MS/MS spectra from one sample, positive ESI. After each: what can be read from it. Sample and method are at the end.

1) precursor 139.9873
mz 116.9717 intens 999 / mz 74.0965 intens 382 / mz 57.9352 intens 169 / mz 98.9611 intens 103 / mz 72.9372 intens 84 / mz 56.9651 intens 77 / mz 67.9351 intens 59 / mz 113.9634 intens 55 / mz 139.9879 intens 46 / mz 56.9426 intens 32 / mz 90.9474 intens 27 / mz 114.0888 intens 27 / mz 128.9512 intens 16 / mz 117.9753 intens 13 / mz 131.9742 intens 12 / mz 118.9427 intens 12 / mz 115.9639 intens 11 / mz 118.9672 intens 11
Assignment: Likely inorganic or metal-containing ion. Elutes at 5.4 min.

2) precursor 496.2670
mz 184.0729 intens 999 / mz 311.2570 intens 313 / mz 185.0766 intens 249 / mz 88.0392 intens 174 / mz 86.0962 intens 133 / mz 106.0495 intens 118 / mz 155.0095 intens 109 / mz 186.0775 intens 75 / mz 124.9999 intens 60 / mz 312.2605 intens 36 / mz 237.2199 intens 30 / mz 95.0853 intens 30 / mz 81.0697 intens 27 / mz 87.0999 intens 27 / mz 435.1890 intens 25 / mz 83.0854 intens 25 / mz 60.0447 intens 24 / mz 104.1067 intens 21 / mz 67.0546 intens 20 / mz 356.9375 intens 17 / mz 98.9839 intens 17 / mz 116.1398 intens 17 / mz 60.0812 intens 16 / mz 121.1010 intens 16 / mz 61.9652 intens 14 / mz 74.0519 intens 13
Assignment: A weak lead: LPS 16:1, C22H42NO9P, [M+H]+. Elutes at 5.8 min.
Annotated peaks: m/z 311.2570 C19H35O3+ | m/z 184.0729 C5H15NO4P+ | m/z 155.0095 C3H8O5P+ | m/z 124.9999 C2H6O4P+ | m/z 106.0495 C3H8NO3+ | m/z 88.0392 C3H6NO2+ | m/z 86.0962 C5H12N+

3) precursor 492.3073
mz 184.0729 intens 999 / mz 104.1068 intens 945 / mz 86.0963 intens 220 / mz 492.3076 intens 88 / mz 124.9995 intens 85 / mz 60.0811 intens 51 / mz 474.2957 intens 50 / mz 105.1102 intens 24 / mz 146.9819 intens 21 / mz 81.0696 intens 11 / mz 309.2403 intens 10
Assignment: A weak lead: LPC 16:2, C24H46NO7P, [M+H]+. Elutes at 5.5 min.
Annotated peaks: m/z 492.3076 precursor | m/z 474.2957 C24H45NO6P+ (loss of H2O) | m/z 184.0729 C5H15NO4P+ | m/z 124.9995 C2H6O4P+ | m/z 104.1068 C5H14NO+ | m/z 86.0963 C5H12N+ | m/z 60.0811 C3H10N+

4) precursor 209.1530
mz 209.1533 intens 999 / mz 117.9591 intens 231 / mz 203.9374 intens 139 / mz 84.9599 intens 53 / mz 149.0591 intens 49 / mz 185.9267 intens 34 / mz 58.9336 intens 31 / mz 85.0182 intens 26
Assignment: Likely inorganic or metal-containing ion. Elutes at 5.7 min.

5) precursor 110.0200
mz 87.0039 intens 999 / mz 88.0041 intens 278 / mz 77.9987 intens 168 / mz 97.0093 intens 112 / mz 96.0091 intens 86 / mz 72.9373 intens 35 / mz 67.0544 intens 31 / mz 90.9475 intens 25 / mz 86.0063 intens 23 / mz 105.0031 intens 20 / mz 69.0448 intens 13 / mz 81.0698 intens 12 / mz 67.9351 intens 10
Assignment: Likely magnesium adduct ion: MgC2H4N3O+. A better scan would help confirm this. Elutes at 5.4 min.

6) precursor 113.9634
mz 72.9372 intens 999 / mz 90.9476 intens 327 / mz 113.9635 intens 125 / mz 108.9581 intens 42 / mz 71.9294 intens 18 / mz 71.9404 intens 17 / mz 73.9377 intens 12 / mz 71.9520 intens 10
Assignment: Likely iron adduct ion: FeC2H4NO+. Elutes at 5.4 min.

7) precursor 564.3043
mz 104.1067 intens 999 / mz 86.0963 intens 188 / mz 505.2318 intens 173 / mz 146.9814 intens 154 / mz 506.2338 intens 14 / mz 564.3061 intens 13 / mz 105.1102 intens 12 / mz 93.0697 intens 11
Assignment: A weak lead: LPC 20:5, C28H48NO7P, [M+Na]+. Elutes at 5.7 min.
Annotated peaks: m/z 564.3061 precursor | m/z 505.2318 C25H39NaO7P+ (loss of C3H9N) | m/z 146.9814 C2H5NaO4P+ | m/z 104.1067 C5H14NO+ | m/z 86.0963 C5H12N+

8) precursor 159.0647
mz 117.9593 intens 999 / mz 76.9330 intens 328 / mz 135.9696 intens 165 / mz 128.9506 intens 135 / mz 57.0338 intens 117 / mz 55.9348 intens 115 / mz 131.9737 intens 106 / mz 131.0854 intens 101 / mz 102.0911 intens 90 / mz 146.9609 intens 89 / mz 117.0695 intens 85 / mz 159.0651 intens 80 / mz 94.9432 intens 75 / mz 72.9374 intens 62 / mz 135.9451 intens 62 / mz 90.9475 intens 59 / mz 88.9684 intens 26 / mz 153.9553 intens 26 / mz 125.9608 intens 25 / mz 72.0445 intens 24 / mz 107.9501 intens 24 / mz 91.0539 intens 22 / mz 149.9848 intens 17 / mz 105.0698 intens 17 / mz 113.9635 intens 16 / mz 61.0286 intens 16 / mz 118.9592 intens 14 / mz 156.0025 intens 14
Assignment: C7H11O4+; most likely C7H10O4 as [M+H]+. No structure assigned. Some main peaks are unassigned, so the spectrum may be mixed. Elutes at 5.7 min.

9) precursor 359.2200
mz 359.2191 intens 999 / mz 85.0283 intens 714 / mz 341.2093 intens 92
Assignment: Best ion formula, uncertain: C20H32NaO4+. Elutes at 5.6 min.
Annotated peaks: m/z 359.2191 precursor | m/z 341.2093 C20H30NaO3+ (loss of H2O) | m/z 85.0283 C4H5O2+

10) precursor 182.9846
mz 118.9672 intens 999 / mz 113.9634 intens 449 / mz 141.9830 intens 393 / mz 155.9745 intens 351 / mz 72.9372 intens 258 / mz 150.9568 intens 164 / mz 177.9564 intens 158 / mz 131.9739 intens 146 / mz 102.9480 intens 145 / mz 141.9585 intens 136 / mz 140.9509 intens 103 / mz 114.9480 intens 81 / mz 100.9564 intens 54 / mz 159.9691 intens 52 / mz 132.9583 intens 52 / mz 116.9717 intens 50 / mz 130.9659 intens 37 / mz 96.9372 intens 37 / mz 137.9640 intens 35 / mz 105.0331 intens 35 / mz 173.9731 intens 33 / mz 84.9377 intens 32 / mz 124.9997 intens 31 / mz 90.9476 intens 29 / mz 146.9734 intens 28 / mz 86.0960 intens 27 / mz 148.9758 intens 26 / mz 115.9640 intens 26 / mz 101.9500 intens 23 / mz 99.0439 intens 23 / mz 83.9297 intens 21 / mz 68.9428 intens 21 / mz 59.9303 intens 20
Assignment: Likely inorganic or metal-containing ion. Elutes at 5.6 min.

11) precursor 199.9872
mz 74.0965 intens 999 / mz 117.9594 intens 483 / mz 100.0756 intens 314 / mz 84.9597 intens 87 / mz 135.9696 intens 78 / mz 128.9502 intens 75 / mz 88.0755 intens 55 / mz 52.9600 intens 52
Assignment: Likely inorganic or metal-containing ion. Elutes at 5.6 min.

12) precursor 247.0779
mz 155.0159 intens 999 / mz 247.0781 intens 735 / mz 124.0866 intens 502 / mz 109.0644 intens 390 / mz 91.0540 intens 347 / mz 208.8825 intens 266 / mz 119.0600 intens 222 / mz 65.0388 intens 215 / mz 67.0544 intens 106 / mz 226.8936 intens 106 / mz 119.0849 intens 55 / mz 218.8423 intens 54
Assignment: Likely 1-methyl-4-(4-methylphenyl)sulfonylbenzene, Cc1ccc(S(=O)(=O)c2ccc(C)cc2)cc1 (C14H14O2S, [M+H]+). Likely class: Benzene and substituted derivatives. Elutes at 5.6 min.
Candidates for C14H14O2S [M+H]+, with the chance of each: 1-methyl-4-(4-methylphenyl)sulfonylbenzene, Cc1ccc(S(=O)(=O)c2ccc(C)cc2)cc1 (75%) | something else (25%)
Annotated peaks: m/z 247.0781 precursor | m/z 155.0159 C7H7O2S+ (piece *S(=O)(=O)c1ccc(C)cc1) | m/z 119.0849 C9H11+ | m/z 109.0644 C7H9O+ | m/z 91.0540 C7H7+ (piece *c1ccc(C)cc1) | m/z 67.0544 C5H7+ | m/z 65.0388 C5H5+

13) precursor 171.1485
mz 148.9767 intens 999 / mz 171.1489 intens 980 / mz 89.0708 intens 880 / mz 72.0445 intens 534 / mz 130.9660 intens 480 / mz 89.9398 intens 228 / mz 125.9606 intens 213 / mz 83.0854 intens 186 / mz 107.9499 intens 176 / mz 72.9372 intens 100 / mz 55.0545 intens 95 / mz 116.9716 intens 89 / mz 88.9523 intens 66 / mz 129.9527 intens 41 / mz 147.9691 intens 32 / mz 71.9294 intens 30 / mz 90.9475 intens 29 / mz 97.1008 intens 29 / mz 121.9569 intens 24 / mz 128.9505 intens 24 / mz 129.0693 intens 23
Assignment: Best ion formula, uncertain: C9H19N2O+. Elutes at 5.6 min.

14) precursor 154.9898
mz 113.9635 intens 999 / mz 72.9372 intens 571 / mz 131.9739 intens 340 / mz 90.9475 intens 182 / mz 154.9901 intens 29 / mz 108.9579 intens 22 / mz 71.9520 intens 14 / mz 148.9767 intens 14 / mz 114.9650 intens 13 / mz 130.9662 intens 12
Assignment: Likely inorganic or metal-containing ion. Elutes at 5.4 min.

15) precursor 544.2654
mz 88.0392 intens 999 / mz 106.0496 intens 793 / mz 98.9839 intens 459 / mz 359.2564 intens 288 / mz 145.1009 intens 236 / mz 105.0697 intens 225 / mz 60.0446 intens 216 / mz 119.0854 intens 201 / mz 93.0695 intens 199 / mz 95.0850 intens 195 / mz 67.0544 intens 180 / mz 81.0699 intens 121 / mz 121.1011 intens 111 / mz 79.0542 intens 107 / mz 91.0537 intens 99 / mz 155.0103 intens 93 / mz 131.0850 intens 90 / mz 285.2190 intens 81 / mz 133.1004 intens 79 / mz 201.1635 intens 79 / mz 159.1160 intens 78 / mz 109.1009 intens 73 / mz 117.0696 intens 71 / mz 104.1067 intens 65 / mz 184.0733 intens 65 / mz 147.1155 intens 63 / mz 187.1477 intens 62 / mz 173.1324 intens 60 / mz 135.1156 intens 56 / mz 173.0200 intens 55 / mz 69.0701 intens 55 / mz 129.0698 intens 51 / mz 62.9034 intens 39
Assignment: Likely the lipid LPS 20:5 (C26H42NO9P, [M+H]+). Elutes at 5.7 min.
Annotated peaks: m/z 359.2564 C23H35O3+ | m/z 201.1635 C15H21+ | m/z 187.1477 C14H19+ | m/z 184.0733 C5H15NO4P+ | m/z 173.1324 C13H17+ | m/z 173.0200 C3H10O6P+ | m/z 159.1160 C12H15+ | m/z 155.0103 C3H8O5P+ | m/z 145.1009 C11H13+ | m/z 135.1156 C10H15+ | m/z 133.1004 C10H13+ | m/z 131.0850 C10H11+ | m/z 129.0698 C10H9+ | m/z 121.1011 C9H13+ | m/z 119.0854 C9H11+ | m/z 117.0696 C9H9+ | m/z 109.1009 C8H13+ | m/z 106.0496 C3H8NO3+ | m/z 105.0697 C8H9+ | m/z 104.1067 C5H14NO+ | m/z 98.9839 H4O4P+ | m/z 95.0850 C7H11+ | m/z 93.0695 C7H9+ | m/z 91.0537 C7H7+ | m/z 88.0392 C3H6NO2+ | m/z 81.0699 C6H9+ | m/z 79.0542 C6H7+ | m/z 69.0701 C5H9+ | m/z 67.0544 C5H7+ | m/z 60.0446 C2H6NO+

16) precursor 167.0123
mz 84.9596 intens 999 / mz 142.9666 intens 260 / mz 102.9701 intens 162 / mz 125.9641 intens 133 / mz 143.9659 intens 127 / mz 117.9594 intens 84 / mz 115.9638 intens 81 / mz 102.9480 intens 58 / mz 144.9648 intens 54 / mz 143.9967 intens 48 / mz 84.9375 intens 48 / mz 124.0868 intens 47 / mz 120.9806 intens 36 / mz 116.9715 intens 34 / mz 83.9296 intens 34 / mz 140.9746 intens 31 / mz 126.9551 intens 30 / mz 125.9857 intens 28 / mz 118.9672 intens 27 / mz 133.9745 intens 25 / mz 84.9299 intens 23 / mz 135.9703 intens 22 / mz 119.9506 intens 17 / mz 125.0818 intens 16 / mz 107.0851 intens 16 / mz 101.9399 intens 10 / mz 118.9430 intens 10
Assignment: Likely inorganic or metal-containing ion. Elutes at 5.4 min.

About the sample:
Source: Mus musculus
Mass spectrometer: Q Exactive
Study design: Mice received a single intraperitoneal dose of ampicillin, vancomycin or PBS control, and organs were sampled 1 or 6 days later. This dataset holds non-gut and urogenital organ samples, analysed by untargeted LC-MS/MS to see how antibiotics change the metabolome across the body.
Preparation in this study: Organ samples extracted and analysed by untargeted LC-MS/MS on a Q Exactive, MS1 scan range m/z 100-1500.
Sample: sex: female
Data set: ABX 3D Mouse Plates 22-28
Tags: 3DMouse
